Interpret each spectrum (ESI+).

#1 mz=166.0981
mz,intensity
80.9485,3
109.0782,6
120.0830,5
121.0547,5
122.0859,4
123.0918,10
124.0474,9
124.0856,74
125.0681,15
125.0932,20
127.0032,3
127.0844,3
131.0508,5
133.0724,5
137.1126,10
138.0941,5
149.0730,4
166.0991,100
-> Neutral losses: HNCO to 123.0918. Candidate ion formulas, none certain: C8H12N3O+ 0.57. If right, neutral C8H11N3O, [M+H]+. Under C8H12N3O+: peaks explained: 124.0856 C6H10N3+, 123.0918 C7H11N2+. Observed at 9.2 min.

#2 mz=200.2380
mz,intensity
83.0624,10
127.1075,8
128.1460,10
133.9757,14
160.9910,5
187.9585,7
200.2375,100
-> The ion is C13H30N+. This scan alone may not settle the call. Observed at 9.2 min.

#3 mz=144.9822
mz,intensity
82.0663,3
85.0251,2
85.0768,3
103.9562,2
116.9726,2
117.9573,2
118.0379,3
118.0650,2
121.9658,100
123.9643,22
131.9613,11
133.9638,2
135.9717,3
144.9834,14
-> Likely inorganic or metal-containing ion. (p = 0.80). Observed at 9.3 min.

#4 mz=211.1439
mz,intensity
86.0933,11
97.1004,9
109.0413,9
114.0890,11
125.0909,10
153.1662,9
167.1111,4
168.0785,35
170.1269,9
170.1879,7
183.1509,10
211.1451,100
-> The ion is C11H19N2O2+. This scan alone may not settle the call. Observed at 9.4 min.

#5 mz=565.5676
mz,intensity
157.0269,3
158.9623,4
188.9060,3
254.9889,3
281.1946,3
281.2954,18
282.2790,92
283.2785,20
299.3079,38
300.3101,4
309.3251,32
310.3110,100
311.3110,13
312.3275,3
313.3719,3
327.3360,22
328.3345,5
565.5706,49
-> Likely N-[2-(hexadecanoylamino)ethyl]octadecanamide, CCCCCCCCCCCCCCCCCC(=O)NCCNC(=O)CCCCCCCCCCCCCCC or a close isomer (C36H72N2O2, [M+H]+). (p = 0.72). Observed at 9.5 min.
Chance of each structure for C36H72N2O2 [M+H]+: N-[2-(hexadecanoylamino)ethyl]octadecanamide, CCCCCCCCCCCCCCCCCC(=O)NCCNC(=O)CCCCCCCCCCCCCCC: 0.72 | other: 0.28
Peak formulas, by exact mass: 281.2954: C18H37N2+ | 282.2790: C18H36NO+ | 299.3079: C18H39N2O+ | 309.3251: C20H41N2+ | 310.3110: C20H40NO+ | 327.3360: C20H43N2O+ | 565.5706: C36H73N2O2+ precursor

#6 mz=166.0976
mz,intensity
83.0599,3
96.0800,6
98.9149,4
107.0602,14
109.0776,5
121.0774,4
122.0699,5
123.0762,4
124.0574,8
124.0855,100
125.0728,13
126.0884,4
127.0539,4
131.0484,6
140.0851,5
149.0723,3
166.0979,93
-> Best ion formula, uncertain: C8H12N3O+. Likely class: Organonitrogen compounds. (p = 0.67). Observed at 9.7 min.
Chance of each structure for C8H11N3O [M+H]+: N-(4,6-dimethylpyrimidin-2-yl)acetamide, CC(=O)Nc1nc(C)cc(C)n1: 0.10 | other: 0.90
Peak formulas, by exact mass: 96.0800: C6H10N+ (C2H2N2O lost) | 107.0602: C6H7N2+ (C2H5NO lost) | 122.0699: C6H8N3+ (C2H4O lost) | 124.0855: C6H10N3+ (C2H2O lost) | 166.0979: C8H12N3O+ precursor

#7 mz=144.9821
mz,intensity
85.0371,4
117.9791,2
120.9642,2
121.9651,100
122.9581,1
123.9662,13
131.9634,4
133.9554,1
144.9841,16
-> Likely inorganic or metal-containing ion. (p = 0.80). Observed at 9.8 min.

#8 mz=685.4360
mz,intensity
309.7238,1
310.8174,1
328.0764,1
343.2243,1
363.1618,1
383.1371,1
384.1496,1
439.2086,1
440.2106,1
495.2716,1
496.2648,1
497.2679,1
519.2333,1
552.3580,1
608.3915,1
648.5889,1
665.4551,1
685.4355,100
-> Best ion formula, uncertain: C42H63NaO4P+. Another ion of the same compound would help confirm this. Observed at 9.9 min.

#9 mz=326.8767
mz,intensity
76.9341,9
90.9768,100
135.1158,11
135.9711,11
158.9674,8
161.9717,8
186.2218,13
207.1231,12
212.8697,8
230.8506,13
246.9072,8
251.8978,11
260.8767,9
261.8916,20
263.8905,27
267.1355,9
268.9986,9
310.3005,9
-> Probably not a sample metabolite as such: salt cluster ion, C2H6O6Cl2Na4K+. This scan alone may not settle the call. (p = 0.92). Observed at 9.9 min.

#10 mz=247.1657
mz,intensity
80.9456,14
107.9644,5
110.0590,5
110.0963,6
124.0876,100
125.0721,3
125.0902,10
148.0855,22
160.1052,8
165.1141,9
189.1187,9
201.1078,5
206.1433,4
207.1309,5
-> The ion is C12H19N6+. This scan alone may not settle the call. (p = 0.97). Observed at 9.9 min.
Peak formulas, by exact mass: 110.0963: C7H12N+ | 124.0876: C6H10N3+ | 148.0855: C8H10N3+ (C4H9N3 lost) | 165.1141: C8H13N4+ (C4H6N2 lost)

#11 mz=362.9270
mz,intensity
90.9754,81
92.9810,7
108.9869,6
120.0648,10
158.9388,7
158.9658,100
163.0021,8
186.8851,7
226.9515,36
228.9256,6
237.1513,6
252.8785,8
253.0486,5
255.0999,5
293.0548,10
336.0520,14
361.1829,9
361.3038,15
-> Probably not a sample metabolite as such: salt cluster ion, C2H9O10SNa6+. (p = 0.97). Observed at 10.0 min.

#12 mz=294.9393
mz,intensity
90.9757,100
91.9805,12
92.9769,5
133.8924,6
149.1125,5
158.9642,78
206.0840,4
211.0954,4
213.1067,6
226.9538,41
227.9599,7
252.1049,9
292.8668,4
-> Probably not a sample metabolite as such: salt cluster ion, C4O4F6Na3+. (p = 0.97). Observed at 10.0 min.

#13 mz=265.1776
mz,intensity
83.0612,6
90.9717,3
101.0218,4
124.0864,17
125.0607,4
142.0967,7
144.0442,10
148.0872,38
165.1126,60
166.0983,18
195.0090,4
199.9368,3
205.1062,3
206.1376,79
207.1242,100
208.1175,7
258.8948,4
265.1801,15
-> Best ion formula, uncertain: C12H21N6O+. Another ion of the same compound would help confirm this. (p = 0.65). Observed at 10.0 min.
Peak formulas, by exact mass: 83.0612: C4H7N2+ | 124.0864: C6H10N3+ | 142.0967: C6H12N3O+ | 144.0442: C9H6NO+ | 148.0872: C8H10N3+ | 165.1126: C8H13N4+ | 166.0983: C8H12N3O+ (C4H9N3 lost) | 206.1376: C10H16N5+ (C2H5NO lost) | 207.1242: C10H15N4O+ (C2H6N2 lost) | 208.1175: C9H14N5O+ (C3H7N lost)

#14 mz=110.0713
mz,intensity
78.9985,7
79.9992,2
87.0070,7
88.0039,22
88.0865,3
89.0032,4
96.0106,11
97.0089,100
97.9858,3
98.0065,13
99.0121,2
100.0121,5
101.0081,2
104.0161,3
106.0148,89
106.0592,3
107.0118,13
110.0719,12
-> C5H8N3+; most likely C5H7N3 as [M+H]+. No structure assigned. Much of the strong signal is not assigned to this ion. Observed at 10.0 min.

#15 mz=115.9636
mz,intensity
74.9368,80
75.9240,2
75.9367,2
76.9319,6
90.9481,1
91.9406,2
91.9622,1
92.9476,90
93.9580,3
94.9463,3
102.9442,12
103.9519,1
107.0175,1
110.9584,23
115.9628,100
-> Likely inorganic or metal-containing ion. (p = 0.80). Observed at 10.0 min.

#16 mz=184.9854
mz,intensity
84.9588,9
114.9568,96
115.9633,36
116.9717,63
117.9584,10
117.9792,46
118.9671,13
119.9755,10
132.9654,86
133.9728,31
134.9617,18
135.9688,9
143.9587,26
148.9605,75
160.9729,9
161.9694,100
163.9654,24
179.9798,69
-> Likely inorganic or metal-containing ion. (p = 0.80). Observed at 10.0 min.

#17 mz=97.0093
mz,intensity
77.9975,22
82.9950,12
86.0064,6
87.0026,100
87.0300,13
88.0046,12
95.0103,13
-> Best ion formula, uncertain: C2H3F2O2+. This scan alone may not settle the call. Much of the strong signal is not assigned to this ion. Observed at 10.1 min.

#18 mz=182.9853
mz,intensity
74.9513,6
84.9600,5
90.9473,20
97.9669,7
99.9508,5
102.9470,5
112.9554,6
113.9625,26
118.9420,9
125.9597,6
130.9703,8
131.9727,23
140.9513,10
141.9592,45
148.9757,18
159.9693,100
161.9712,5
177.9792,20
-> Likely inorganic or metal-containing ion. (p = 0.80). Observed at 10.1 min.

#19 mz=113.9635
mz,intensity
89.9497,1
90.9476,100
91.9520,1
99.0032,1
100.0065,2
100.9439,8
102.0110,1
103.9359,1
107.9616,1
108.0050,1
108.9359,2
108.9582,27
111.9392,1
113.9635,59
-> Likely inorganic or metal-containing ion. (p = 0.80). Observed at 10.1 min.

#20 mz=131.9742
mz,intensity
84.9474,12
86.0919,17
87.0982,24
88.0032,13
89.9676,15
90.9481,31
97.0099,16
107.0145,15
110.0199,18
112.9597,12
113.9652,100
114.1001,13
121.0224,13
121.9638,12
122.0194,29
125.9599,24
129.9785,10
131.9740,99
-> Probably not a sample metabolite as such: iron adduct ion, FeC2H6NO2+. This scan alone may not settle the call. (p = 0.95). Observed at 10.1 min.

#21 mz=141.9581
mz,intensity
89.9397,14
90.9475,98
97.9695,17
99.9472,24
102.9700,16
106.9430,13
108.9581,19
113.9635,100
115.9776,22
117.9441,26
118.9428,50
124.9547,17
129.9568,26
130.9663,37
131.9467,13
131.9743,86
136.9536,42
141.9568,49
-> Likely inorganic or metal-containing ion. (p = 0.80). Observed at 10.1 min.

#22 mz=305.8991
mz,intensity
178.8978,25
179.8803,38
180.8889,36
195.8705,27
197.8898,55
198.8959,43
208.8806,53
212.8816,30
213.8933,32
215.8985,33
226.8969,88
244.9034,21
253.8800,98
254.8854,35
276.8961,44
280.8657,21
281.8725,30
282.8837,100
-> Likely inorganic or metal-containing ion. This scan alone may not settle the call. (p = 0.78). Observed at 10.2 min.

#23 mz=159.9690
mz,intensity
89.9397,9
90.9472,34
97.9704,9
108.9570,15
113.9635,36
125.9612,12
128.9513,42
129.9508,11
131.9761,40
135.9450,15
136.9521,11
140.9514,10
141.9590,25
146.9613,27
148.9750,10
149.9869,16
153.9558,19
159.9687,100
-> Likely inorganic or metal-containing ion. This scan alone may not settle the call. (p = 0.78). Observed at 10.2 min.

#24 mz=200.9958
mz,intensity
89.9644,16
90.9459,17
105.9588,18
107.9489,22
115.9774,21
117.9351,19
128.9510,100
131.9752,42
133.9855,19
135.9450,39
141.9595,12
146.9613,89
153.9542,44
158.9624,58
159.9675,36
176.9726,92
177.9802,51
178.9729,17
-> Likely inorganic or metal-containing ion. (p = 0.80). Observed at 10.3 min.

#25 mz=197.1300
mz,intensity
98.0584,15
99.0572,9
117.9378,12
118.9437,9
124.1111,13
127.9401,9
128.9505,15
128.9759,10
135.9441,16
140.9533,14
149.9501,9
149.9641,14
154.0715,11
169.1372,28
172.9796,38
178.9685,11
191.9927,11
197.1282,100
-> Best ion formula, uncertain: C10H17N2O2+. This scan alone may not settle the call. Observed at 10.3 min.

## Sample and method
Organism listed for the study: Escherichia coli
Mass spectrometer: maXis 4G
Medium: tryptic soy broth
Extract: solid-phase extraction, methanol eluate
Material: culture supernatant
Project: AMG Bloom Attack
Keywords: bacteria, cultures, bloom
